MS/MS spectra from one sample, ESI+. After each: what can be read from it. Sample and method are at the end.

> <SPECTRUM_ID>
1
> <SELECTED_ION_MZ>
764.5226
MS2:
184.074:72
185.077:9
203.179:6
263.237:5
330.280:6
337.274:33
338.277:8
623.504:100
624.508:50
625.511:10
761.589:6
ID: Composition C43H75NO8P+; not identified further. Likely class: Glycerophospholipids. It comes off at 10.5 min.
Fragment ions: 337.274 C21H37O3+; 330.280 C22H36NO+; 203.179 C15H23+

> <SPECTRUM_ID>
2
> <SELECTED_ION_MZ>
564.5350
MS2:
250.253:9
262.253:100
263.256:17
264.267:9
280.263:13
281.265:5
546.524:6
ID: Composition C36H70NO3+; not identified further. This scan alone may not settle the call. It comes off at 11.4 min.

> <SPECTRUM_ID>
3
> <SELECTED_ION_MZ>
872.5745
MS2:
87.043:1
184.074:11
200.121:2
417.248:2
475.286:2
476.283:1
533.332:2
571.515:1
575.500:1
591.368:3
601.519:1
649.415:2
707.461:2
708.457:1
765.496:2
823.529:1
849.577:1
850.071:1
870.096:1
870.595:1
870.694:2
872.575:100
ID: No confident match or formula. It comes off at 10.9 min.

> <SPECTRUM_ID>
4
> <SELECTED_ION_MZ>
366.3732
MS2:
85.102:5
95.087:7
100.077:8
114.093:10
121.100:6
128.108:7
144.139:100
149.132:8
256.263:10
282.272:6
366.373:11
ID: C24H48NO+; most likely C24H47NO as [M+H]+. No structure assigned. This scan alone may not settle the call. It comes off at 10.3 min.
Fragment ions: 366.373 C24H48NO+ precursor; 144.139 C8H18NO+; 128.108 C7H14NO+; 114.093 C6H12NO+; 100.077 C5H10NO+; 85.102 C6H13+

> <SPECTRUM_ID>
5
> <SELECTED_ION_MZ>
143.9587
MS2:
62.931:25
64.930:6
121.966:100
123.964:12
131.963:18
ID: Likely inorganic or metal-containing ion. It comes off at 11.6 min.

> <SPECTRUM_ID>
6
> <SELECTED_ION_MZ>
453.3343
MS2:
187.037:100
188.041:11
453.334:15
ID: Best ion formula, uncertain: C28H46NaO3+. This ion alone may not settle the call. It comes off at 10.7 min.
Fragment ions: 453.334 C28H46NaO3+ precursor; 187.037 C9H8NaO3+

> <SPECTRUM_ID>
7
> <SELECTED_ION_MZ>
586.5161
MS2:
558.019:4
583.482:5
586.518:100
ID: Composition C36H69NNaO3+; not identified further. This ion alone may not settle the call. It comes off at 11.5 min.

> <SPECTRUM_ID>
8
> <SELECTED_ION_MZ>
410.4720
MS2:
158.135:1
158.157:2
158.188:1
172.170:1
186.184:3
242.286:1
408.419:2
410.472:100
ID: Best ion formula, uncertain: C28H60N+. This scan alone may not settle the call. It comes off at 11.1 min.

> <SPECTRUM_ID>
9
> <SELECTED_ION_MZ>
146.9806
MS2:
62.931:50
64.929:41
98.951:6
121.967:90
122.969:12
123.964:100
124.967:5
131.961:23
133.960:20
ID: Likely inorganic or metal-containing ion. It comes off at 11.4 min.

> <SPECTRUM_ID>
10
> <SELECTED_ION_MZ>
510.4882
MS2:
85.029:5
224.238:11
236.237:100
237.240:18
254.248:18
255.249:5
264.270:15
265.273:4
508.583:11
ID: Composition C32H64NO3+; not identified further. This scan alone may not settle the call. It comes off at 10.8 min.

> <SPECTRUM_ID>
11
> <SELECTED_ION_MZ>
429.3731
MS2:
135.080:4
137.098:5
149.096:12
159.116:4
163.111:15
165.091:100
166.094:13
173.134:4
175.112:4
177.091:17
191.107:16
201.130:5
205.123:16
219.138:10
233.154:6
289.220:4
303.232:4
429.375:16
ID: C29H49O2+; most likely C29H48O2 as [M+H]+. No structure assigned. Likely class: Prenol lipids. It comes off at 10.6 min.
Fragment ions: 429.375 C29H49O2+ precursor; 233.154 C15H21O2+; 205.123 C13H17O2+; 191.107 C12H15O2+; 177.091 C11H13O2+; 175.112 C12H15O+; 173.134 C13H17+; 165.091 C10H13O2+; 149.096 C10H13O+; 135.080 C9H11O+
Chance of each structure for C29H48O2 [M+H]+: C=C(C)CCCC(C)CCCC(C)CCCC1(C)CCc2c(C)c(O)c(C)c(C)c2O1 30%; C=C(C)C(CCC(C)CCCC(C)C)CCC1(C)CCc2c(C)c(O)c(C)c(C)c2O1 3%; other 67%

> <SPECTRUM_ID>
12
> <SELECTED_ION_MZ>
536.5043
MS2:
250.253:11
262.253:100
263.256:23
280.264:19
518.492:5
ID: Composition C34H66NO3+; not identified further. It comes off at 10.9 min.

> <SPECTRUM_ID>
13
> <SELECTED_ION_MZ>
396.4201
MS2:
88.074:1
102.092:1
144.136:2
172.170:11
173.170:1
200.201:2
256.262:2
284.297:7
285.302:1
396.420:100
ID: Composition C26H54NO+; not identified further. This scan alone may not settle the call. It comes off at 10.9 min.

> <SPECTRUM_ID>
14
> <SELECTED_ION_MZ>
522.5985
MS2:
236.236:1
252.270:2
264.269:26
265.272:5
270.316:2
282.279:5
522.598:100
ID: Best ion formula, uncertain: C36H76N+. It comes off at 11.4 min.

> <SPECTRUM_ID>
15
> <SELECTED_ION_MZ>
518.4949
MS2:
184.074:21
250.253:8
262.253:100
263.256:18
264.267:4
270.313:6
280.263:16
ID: C34H64NO2+; most likely C34H65NO3 as [M+H-H2O]+. No structure assigned. This scan alone may not settle the call. It comes off at 10.9 min.
Fragment ions: 262.253 C18H32N+; 250.253 C17H32N+

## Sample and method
Source given for the study: food metagenome
MS platform: maXis
Material: beef heart 7
Method: dilution 5x
Title: GFOP - subsets - Qemistree
